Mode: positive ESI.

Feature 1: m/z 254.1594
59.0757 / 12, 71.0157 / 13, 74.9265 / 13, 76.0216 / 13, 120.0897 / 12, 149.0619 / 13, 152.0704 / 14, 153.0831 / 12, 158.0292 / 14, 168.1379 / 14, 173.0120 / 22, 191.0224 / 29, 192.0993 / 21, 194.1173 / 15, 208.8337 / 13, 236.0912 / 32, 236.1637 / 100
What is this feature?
No formula scored well. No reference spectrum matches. Retention 1.3 min.

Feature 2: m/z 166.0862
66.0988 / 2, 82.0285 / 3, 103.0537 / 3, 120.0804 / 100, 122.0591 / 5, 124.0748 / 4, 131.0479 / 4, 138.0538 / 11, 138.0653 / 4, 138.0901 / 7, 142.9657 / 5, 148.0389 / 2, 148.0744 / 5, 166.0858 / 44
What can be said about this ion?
Likely Phenylalanine, NC(Cc1ccccc1)C(=O)O (C9H11NO2, [M+H]+). Retention 1.4 min.
Candidates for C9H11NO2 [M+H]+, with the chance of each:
- Phenylalanine, NC(Cc1ccccc1)C(=O)O, p=74%
- not listed, p=26%
Peak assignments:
- 166.0858 C9H12NO2+ (precursor)
- 148.0744 C9H10NO+ (H2O lost)
- 138.0901 C8H12NO+ (CO lost)
- 138.0538 C7H8NO2+ (C2H4 lost)
- 124.0748 C7H10NO+ (C2H2O lost)
- 122.0591 C7H8NO+ (C2H4O lost)
- 120.0804 C8H10N+ phenylalanine immonium

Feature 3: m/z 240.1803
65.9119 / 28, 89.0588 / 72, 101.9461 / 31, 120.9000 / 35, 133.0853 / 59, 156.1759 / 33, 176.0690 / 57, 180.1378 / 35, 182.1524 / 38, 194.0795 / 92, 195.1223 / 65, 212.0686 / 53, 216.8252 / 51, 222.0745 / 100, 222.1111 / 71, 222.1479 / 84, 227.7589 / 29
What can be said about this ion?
Ion formula probably C10H26NO5+. A better scan would help confirm this. Retention 1.4 min.

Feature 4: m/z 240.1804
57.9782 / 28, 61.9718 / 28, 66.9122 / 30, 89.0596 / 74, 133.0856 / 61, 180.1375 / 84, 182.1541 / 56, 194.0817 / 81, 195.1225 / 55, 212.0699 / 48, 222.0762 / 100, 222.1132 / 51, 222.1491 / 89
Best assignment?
Ion formula probably C10H26NO5+. A better scan would help confirm this. Retention 1.4 min.

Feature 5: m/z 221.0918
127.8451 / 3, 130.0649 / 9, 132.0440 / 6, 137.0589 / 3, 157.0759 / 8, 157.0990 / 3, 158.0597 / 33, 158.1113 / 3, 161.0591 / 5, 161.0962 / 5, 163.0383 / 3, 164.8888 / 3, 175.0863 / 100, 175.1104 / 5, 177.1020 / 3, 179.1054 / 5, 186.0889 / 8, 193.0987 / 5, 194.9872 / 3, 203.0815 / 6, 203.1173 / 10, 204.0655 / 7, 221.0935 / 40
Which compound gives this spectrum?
Tentatively Oxindolylalanine, NC(CC1C(=O)Nc2ccccc21)C(=O)O (C11H12N2O3, [M+H]+). Retention 1.5 min.
Candidates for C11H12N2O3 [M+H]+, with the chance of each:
- Oxindolylalanine, NC(CC1C(=O)Nc2ccccc21)C(=O)O, p=61%
- O=C(O)C1CC2c3ccccc3NOC2N1, p=4%
- 2-(3-amino-2-oxo-3,4-dihydro-1H-quinolin-4-yl)acetic acid, NC1C(=O)Nc2ccccc2C1CC(=O)O, p=4%
- O=C(O)C1CC2(O)c3ccccc3NC2N1, p=3%
- not listed, p=28%
Peak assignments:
- 221.0935 C11H13N2O3+ (precursor)
- 204.0655 C11H10NO3+ (NH3 lost)
- 203.0815 C11H11N2O2+ (H2O lost)
- 175.0863 C10H11N2O+ (CH2O2 lost)
- 161.0591 C10H9O2+ (CH4N2O lost)
- 158.0597 C10H8NO+ (CH5NO2 lost)
- 157.0759 C10H9N2+ (CH2O2 + H2O lost)
- 132.0440 C8H6NO+ (C3H7NO2 lost)
- 130.0649 C9H8N+ (C2H5NO3 lost)

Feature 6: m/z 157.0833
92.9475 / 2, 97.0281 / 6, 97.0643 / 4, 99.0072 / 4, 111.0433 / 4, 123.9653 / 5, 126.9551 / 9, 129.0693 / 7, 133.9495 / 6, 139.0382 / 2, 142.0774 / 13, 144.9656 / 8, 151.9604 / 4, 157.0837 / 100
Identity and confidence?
By mass alone: 111.0433 C6H7O2+, 97.0281 C5H5O2+. No formula scored well. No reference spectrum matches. Retention 1.5 min.

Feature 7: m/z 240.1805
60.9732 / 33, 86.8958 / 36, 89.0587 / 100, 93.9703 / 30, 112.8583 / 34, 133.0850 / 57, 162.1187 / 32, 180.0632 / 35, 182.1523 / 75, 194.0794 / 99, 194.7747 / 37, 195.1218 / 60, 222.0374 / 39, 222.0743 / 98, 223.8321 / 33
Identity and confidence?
Composition C10H26NO5+; not identified further. A better scan would help confirm this. Retention 1.5 min.

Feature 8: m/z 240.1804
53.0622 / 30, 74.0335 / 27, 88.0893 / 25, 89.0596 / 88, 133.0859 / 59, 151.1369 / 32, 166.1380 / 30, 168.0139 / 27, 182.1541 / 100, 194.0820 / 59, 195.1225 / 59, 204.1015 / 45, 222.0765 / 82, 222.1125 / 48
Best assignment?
Composition C10H26NO5+; not identified further. A better scan would help confirm this. Retention 1.6 min.

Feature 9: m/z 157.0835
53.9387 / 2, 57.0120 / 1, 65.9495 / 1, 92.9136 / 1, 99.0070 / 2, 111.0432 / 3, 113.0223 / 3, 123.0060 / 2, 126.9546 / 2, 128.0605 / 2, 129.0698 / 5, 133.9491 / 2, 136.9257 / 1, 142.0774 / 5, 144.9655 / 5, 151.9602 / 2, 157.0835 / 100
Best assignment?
By mass alone: 99.0070 C4H3O3+. No formula scored well. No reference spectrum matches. Retention 1.6 min.

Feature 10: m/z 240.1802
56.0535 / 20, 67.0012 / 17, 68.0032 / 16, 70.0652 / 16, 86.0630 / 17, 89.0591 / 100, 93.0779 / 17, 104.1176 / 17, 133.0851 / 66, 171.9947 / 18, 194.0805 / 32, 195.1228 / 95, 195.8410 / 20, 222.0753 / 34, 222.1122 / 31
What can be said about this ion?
Composition C10H26NO5+; not identified further. A better scan would help confirm this. Retention 1.7 min.

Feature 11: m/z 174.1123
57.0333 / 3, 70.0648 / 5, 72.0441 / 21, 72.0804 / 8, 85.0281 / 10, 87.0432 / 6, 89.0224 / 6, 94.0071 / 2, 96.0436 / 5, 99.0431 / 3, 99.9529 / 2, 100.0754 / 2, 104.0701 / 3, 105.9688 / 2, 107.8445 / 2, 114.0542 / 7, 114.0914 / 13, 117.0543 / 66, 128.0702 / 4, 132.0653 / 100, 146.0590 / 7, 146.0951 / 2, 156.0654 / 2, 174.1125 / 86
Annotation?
Ion C8H16NO3+, likely [M+H]+ of C8H15NO3; structure open. Retention 1.7 min.
Candidates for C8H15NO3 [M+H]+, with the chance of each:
- methyl 2-propan-2-yl-1,2-oxazolidine-5-carboxylate, COC(=O)C1CCN(C(C)C)O1, p=17%
- not listed, p=83%
Peak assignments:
- 174.1125 C8H16NO3+ (precursor)
- 132.0653 C5H10NO3+ (C3H6 lost)
- 117.0543 C5H9O3+ (C3H7N lost)
- 114.0914 C6H12NO+ (C2H4O2 lost)
- 114.0542 C5H8NO2+ (C3H8O lost)
- 96.0436 C5H6NO+ (C3H10O2 lost)
- 89.0224 C3H5O3+ (C5H11N lost)
- 87.0432 C4H7O2+ (C4H9NO lost)
- 85.0281 C4H5O2+ (C4H11NO lost)
- 72.0804 C4H10N+
- 72.0441 C3H6NO+
- 70.0648 C4H8N+

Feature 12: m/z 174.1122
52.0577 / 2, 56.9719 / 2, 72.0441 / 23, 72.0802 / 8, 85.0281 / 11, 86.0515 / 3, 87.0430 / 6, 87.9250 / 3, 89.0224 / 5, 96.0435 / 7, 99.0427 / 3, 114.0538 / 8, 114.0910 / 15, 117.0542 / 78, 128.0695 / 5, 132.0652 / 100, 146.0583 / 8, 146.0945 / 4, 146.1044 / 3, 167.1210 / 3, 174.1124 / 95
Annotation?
Ion C8H16NO3+, likely [M+H]+ of C8H15NO3; structure open. Retention 1.7 min.
Candidates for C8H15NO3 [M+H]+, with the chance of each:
- methyl 2-propan-2-yl-1,2-oxazolidine-5-carboxylate, COC(=O)C1CCN(C(C)C)O1, p=17%
- not listed, p=83%
Peak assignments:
- 174.1124 C8H16NO3+ (precursor)
- 132.0652 C5H10NO3+ (C3H6 lost)
- 128.0695 C6H10NO2+ (C2H6O lost)
- 117.0542 C5H9O3+ (C3H7N lost)
- 114.0910 C6H12NO+ (C2H4O2 lost)
- 114.0538 C5H8NO2+ (C3H8O lost)
- 96.0435 C5H6NO+ (C3H10O2 lost)
- 89.0224 C3H5O3+ (C5H11N lost)
- 87.0430 C4H7O2+ (C4H9NO lost)
- 85.0281 C4H5O2+ (C4H11NO lost)
- 72.0802 C4H10N+
- 72.0441 C3H6NO+

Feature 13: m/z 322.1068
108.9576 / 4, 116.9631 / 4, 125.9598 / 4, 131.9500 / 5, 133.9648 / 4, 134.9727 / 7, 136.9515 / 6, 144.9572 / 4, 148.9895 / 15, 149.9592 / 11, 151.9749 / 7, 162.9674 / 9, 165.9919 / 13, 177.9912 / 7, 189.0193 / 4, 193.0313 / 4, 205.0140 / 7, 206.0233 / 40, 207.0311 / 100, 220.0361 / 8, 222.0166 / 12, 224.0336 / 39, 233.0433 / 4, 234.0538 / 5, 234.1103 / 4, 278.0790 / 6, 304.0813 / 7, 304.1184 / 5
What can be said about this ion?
Likely iron adduct ion: FeC12H26O6+. Retention 1.7 min.

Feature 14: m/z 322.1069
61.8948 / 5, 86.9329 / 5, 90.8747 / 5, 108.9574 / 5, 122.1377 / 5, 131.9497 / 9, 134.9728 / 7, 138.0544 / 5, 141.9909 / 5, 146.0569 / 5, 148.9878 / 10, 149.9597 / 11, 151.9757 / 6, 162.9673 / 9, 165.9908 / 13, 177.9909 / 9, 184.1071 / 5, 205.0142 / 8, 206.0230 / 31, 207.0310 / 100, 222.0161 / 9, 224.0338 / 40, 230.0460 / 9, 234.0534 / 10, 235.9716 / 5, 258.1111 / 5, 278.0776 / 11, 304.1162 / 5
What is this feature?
Likely iron adduct ion: FeC12H26O6+. Retention 1.8 min.

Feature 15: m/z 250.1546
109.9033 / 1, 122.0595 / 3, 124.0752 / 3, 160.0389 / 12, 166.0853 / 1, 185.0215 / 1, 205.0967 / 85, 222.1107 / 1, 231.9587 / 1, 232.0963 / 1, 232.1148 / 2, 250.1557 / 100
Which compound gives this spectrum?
Ion formula probably C13H20N3O2+. Retention 1.8 min.
Peak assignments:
- 250.1557 C13H20N3O2+ (precursor)
- 205.0967 C11H13N2O2+ (C2H7N lost)

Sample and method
Source given for the study: environmental samples
MS platform: Q Exactive
Preparation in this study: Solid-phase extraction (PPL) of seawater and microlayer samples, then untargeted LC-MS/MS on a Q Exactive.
Material: sea surface microlayer
Setting: seaspray mesocosm
Extract: solid-phase extraction (PPL)
Data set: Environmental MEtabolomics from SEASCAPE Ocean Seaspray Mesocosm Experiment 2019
